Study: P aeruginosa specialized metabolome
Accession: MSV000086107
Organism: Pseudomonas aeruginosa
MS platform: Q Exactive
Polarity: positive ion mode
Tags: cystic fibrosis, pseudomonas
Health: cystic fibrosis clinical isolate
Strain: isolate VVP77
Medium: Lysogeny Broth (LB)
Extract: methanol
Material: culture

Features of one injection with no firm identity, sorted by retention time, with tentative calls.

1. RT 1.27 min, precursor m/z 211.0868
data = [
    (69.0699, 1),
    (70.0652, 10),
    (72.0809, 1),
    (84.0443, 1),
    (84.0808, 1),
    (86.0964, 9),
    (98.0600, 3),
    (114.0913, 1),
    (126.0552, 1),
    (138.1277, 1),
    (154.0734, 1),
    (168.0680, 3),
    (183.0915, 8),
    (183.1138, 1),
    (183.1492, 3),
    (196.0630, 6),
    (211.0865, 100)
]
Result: Composition C13H11N2O+; not identified further.

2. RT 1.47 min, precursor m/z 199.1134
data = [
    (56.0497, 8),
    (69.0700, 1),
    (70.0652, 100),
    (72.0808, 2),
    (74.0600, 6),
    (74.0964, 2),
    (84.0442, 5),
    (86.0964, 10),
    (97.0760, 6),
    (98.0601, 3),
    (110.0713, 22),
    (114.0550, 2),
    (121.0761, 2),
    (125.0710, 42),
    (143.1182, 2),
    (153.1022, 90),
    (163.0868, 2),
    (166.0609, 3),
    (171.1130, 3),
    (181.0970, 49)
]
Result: Unknown.

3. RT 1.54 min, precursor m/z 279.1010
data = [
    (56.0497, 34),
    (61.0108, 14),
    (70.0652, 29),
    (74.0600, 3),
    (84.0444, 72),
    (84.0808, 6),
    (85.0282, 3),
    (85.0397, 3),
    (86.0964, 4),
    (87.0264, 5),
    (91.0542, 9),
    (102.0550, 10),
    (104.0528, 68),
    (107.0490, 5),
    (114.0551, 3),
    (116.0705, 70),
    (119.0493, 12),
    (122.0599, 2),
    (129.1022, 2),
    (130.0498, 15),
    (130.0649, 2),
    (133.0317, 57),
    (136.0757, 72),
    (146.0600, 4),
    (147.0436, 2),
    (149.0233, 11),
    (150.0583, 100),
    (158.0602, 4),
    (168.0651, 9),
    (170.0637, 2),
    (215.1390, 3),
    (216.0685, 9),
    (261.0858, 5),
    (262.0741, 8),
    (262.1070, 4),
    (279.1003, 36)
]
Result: Tentatively gamma-Glutamylmethionine, CSCCC(NC(=O)CCC(N)C(=O)O)C(=O)O (C10H18N2O5S, [M+H]+). Likely class: Carboxylic acids and derivatives. Confidence 0.59.
Peak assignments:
56.0497 C3H6N+
61.0108 C2H5S+
70.0652 C4H8N+
84.0444 C4H6NO+
84.0808 C5H10N+
86.0964 C5H12N+
87.0264 C4H7S+
91.0542 C7H7+
102.0550 C4H8NO2+
104.0528 C4H10NS+
107.0490 C7H7O+
116.0705 C5H10NO2+
119.0493 C8H7O+
130.0498 C5H8NO3+
133.0317 C5H9O2S+
136.0757 C8H10NO+
149.0233 C8H5O3+
150.0583 C5H12NO2S+
168.0651 C8H10NO3+
216.0685 C9H14NO3S+
262.0741 C10H16NO5S+
279.1003 C10H19N2O5S+ (precursor)
Structure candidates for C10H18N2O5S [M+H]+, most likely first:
gamma-Glutamylmethionine, CSCCC(NC(=O)CCC(N)C(=O)O)C(=O)O: 0.59
not listed: 0.41

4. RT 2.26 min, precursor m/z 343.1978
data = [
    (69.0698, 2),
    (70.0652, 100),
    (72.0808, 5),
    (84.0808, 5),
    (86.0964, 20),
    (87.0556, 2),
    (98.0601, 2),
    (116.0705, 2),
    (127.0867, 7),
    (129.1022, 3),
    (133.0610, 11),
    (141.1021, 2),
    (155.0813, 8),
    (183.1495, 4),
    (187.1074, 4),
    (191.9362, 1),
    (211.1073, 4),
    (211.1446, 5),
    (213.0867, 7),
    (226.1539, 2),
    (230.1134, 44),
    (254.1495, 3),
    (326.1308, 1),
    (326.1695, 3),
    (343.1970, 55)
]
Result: Tentatively Ile-Pro-Asn, CCC(C)C(N)C(=O)N1CCCC1C(=O)NC(CC(N)=O)C(=O)O or a related isomer (C15H26N4O5, [M+H]+). Confidence 0.52.
Peak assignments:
70.0652 C4H8N+
72.0808 C4H10N+
84.0808 C5H10N+
86.0964 C5H12N+
127.0867 C6H11N2O+
133.0610 C4H9N2O3+
155.0813 C7H11N2O2+
183.1495 C10H19N2O+
211.1446 C11H19N2O2+
213.0867 C9H13N2O4+
230.1134 C9H16N3O4+
343.1970 C15H27N4O5+ (precursor)
Structure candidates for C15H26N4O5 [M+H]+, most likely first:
Leu-Pro-Asn, CC(C)CC(N)C(=O)N1CCCC1C(=O)NC(CC(N)=O)C(=O)O: 0.07
Ile-Pro-Asn, CCC(C)C(N)C(=O)N1CCCC1C(=O)NC(CC(N)=O)C(=O)O: 0.04
not listed: 0.89

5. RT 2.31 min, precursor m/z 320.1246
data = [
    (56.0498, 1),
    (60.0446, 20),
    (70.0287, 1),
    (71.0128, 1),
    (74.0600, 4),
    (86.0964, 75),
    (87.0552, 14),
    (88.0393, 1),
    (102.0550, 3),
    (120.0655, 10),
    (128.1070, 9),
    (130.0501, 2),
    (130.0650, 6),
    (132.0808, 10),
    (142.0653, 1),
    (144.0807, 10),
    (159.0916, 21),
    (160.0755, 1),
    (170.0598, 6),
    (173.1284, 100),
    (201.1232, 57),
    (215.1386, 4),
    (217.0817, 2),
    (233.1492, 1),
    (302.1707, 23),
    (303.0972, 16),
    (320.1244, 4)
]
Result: Composition C15H18N3O5+; not identified further.

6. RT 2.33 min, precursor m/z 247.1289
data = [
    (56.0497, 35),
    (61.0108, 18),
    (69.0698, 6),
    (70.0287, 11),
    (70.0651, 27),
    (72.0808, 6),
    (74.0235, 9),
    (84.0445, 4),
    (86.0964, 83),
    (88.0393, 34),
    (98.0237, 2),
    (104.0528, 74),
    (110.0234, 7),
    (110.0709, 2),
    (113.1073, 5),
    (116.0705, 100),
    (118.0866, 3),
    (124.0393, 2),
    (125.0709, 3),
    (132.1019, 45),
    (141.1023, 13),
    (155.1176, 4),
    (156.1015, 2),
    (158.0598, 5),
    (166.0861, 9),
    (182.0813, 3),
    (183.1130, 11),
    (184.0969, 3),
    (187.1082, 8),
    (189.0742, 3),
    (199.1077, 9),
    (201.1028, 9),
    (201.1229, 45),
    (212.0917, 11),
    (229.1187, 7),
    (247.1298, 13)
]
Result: Tentatively Asp-Ile, CCC(C)C(NC(=O)C(N)CC(=O)O)C(=O)O or a related isomer (C10H18N2O5, [M+H]+). Likely class: Carboxylic acids and derivatives. Confidence 0.63.
Peak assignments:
56.0497 C3H6N+
69.0698 C5H9+
70.0287 C3H4NO+
70.0651 C4H8N+
72.0808 C4H10N+
74.0235 C2H4NO2+
86.0964 C5H12N+
88.0393 C3H6NO2+
110.0234 C5H4NO2+
113.1073 C6H13N2+
116.0705 C5H10NO2+
132.1019 C6H14NO2+
141.1023 C7H13N2O+
158.0598 C10H8NO+
166.0861 C9H12NO2+
183.1130 C9H15N2O2+
187.1082 C8H15N2O3+
199.1077 C9H15N2O3+
201.1229 C9H17N2O3+
212.0917 C10H14NO4+
229.1187 C10H17N2O4+
247.1298 C10H19N2O5+ (precursor)
Structure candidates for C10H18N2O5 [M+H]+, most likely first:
Asp-Ile, CCC(C)C(NC(=O)C(N)CC(=O)O)C(=O)O: 0.63
aspartylleucine, CC(C)CC(NC(=O)C(N)CC(=O)O)C(=O)O: 0.11
not listed: 0.26

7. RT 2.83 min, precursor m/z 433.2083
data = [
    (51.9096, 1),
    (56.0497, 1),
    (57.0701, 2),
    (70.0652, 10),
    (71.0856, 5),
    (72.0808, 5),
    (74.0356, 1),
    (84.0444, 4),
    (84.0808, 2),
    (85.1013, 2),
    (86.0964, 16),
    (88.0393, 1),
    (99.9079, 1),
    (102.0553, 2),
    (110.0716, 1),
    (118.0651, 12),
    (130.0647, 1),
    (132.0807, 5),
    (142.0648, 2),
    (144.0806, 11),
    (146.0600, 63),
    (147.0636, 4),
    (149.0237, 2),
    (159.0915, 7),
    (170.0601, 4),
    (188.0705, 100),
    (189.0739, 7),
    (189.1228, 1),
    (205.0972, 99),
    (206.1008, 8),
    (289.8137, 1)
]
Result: Tentatively CCC(C)C(N)C(=O)NC(CC(=O)O)C(=O)NC(Cc1c[nH]c2ccccc12)C(=O)O or a related isomer (C21H28N4O6, [M+H]+). Confidence 0.52.
Peak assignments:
70.0652 C4H8N+
71.0856 C5H11+
72.0808 C4H10N+
86.0964 C5H12N+
118.0651 C8H8N+
132.0807 C9H10N+
144.0806 C10H10N+
146.0600 C9H8NO+
159.0915 C10H11N2+
188.0705 C11H10NO2+
205.0972 C11H13N2O2+

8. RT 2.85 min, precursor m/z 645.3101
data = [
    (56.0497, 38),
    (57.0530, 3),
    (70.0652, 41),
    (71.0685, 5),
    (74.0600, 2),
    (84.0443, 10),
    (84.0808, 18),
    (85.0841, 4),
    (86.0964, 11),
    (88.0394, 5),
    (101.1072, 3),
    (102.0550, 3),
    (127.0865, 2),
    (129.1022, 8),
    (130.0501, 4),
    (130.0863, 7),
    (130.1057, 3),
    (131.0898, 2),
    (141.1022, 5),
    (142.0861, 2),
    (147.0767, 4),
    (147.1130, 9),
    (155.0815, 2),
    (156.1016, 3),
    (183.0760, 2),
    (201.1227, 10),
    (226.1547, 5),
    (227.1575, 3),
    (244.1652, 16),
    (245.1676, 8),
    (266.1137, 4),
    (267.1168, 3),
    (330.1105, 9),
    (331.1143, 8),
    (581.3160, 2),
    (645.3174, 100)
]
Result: Likely formula C27H45N7O9S ([M+H]+, ion C27H46N7O9S+). Likely class: Polypeptides. The selected precursor is its M+1 isotope peak. Confidence 0.81.

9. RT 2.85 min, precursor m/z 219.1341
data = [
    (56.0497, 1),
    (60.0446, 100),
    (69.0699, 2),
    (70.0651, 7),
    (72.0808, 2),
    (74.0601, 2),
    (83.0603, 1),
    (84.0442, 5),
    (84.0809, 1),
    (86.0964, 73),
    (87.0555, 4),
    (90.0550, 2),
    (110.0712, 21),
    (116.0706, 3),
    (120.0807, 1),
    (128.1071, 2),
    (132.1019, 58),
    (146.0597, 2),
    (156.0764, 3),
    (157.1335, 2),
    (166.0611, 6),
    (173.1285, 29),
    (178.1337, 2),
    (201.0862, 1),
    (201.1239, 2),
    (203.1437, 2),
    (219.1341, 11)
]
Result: Likely formula C9H18N2O4 ([M+H]+, ion C9H19N2O4+). Likely class: Carboxylic acids and derivatives. Confidence 0.98.
Peak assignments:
60.0446 C2H6NO+
70.0651 C4H8N+
84.0442 C4H6NO+
86.0964 C5H12N+
132.1019 C6H14NO2+
173.1285 C8H17N2O2+
219.1341 C9H19N2O4+ (precursor)
Structure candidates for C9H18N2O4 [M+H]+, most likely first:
Serylleucine, CC(C)CC(NC(=O)C(N)CO)C(=O)O: 0.30
Ser-Ile, CCC(C)C(NC(=O)C(N)CO)C(=O)O: 0.13
not listed: 0.57

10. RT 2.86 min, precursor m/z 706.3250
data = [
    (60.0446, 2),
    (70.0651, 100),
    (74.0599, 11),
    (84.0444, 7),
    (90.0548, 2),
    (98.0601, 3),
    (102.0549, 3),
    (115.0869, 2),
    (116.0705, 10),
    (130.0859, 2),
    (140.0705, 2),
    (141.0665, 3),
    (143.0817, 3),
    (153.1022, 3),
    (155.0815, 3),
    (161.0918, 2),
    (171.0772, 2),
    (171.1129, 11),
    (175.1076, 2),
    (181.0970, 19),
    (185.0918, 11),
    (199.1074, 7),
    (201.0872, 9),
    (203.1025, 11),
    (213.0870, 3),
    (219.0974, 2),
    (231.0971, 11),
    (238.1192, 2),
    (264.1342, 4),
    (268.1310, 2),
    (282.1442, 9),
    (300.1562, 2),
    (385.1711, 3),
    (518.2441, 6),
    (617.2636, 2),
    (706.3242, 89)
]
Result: Low-mass fragments fit 171.1129 C8H15N2O2+, 116.0705 C5H10NO2+, 84.0444 C4H6NO+, 74.0599 C3H8NO+, 70.0651 C4H8N+. Often a marker: 70.0651 (proline immonium); isomers are possible.

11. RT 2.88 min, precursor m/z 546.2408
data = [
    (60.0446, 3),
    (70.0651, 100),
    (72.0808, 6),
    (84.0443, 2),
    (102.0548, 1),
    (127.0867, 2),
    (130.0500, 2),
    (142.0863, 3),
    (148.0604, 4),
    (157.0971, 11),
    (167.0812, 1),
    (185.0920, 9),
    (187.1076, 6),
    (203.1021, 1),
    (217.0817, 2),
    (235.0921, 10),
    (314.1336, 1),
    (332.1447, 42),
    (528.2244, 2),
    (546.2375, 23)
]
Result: Likely formula C22H35N5O11 ([M+H]+, ion C22H36N5O11+). This scan alone may not settle the call. Confidence 0.93.
Peak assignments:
70.0651 C4H8N+
72.0808 C4H10N+
148.0604 C5H10NO4+
157.0971 C7H13N2O2+
185.0920 C8H13N2O3+
187.1076 C8H15N2O3+
235.0921 C8H15N2O6+
332.1447 C13H22N3O7+
546.2375 C22H36N5O11+ (precursor)
Structure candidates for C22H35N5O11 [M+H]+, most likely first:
CC(C)C(NC(=O)C(CCC(=O)O)NC(=O)C(N)CC(=O)O)C(=O)N1CCCC1C(=O)NC(CO)C(=O)O (in silico): 0.12
not listed: 0.88

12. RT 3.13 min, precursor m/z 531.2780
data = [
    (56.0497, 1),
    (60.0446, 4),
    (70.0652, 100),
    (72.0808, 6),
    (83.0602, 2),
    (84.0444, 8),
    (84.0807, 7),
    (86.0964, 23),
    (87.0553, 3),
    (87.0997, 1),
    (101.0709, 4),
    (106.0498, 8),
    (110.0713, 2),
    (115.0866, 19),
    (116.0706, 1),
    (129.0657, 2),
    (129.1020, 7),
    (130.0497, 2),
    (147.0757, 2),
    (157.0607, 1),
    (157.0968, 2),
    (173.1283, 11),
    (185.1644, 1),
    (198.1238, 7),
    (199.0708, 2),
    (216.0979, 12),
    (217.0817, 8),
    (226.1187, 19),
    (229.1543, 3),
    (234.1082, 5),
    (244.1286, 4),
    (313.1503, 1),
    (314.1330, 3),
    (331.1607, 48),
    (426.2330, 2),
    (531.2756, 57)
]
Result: Ion formula probably C22H39N6O9+. The call may need more than this one scan. Confidence 0.78.
Peak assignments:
60.0446 C2H6NO+
70.0652 C4H8N+
72.0808 C4H10N+
84.0444 C4H6NO+
84.0807 C5H10N+
86.0964 C5H12N+
101.0709 C4H9N2O+
106.0498 C3H8NO3+
115.0866 C5H11N2O+
129.1020 C6H13N2O+
173.1283 C8H17N2O2+
198.1238 C9H16N3O2+
216.0979 C8H14N3O4+
217.0817 C8H13N2O5+
226.1187 C10H16N3O3+
234.1082 C8H16N3O5+
331.1607 C13H23N4O6+
531.2756 C22H39N6O9+ (precursor)

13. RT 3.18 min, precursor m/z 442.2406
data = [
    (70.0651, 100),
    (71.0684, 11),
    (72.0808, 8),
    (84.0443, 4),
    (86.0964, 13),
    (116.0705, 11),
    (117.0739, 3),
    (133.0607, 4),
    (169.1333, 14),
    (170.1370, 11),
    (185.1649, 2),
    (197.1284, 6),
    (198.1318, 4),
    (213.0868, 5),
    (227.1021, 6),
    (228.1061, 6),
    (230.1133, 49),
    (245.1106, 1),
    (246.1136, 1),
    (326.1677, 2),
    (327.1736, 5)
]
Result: Low-mass fragments fit 169.1333 C9H17N2O+, 116.0705 C5H10NO2+, 86.0964 C5H12N+, 72.0808 C4H10N+, 70.0651 C4H8N+. Often a marker: 70.0651 (proline immonium); isomers are possible.

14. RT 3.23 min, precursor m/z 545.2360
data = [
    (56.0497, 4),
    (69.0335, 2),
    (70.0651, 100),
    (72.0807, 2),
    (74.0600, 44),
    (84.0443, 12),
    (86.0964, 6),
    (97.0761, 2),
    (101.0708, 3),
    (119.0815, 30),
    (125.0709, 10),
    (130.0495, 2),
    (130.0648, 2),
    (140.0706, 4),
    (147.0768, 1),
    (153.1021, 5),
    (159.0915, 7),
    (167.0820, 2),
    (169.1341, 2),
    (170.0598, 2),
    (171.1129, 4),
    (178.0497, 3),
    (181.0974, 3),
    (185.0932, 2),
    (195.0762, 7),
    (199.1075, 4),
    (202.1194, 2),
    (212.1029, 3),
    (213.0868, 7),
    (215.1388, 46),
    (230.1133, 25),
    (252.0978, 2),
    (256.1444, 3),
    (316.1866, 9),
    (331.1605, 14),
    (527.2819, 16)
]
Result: Ion formula probably C25H33N6O8+. Confidence 0.59.
Peak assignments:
56.0497 C3H6N+
70.0651 C4H8N+
74.0600 C3H8NO+
84.0443 C4H6NO+
86.0964 C5H12N+
119.0815 C4H11N2O2+
125.0709 C6H9N2O+
153.1021 C8H13N2O+
159.0915 C10H11N2+
171.1129 C8H15N2O2+
195.0762 C9H11N2O3+
213.0868 C9H13N2O4+
215.1388 C10H19N2O3+
230.1133 C9H16N3O4+
316.1866 C14H26N3O5+
331.1605 C13H23N4O6+

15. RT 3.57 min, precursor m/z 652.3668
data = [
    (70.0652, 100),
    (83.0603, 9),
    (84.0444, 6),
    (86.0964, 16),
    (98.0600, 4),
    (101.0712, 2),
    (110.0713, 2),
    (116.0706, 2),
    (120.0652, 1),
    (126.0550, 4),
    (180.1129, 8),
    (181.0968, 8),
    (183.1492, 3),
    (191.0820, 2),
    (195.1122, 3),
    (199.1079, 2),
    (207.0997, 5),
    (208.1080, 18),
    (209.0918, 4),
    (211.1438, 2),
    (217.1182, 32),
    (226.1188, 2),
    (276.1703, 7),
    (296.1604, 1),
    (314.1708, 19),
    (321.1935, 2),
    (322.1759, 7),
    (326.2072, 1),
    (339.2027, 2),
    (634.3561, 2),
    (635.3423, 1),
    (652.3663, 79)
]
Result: Composition C30H50N7O9+; not identified further. This scan alone may not settle the call. Confidence 0.92.
Peak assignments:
70.0652 C4H8N+
83.0603 C4H7N2+
84.0444 C4H6NO+
86.0964 C5H12N+
98.0600 C5H8NO+
180.1129 C9H14N3O+
181.0968 C9H13N2O2+
207.0997 C8H11N6O+
208.1080 C10H14N3O2+
209.0918 C10H13N2O3+
217.1182 C9H17N2O4+
276.1703 C15H22N3O2+
314.1708 C14H24N3O5+
322.1759 C16H24N3O4+
652.3663 C30H50N7O9+ (precursor)
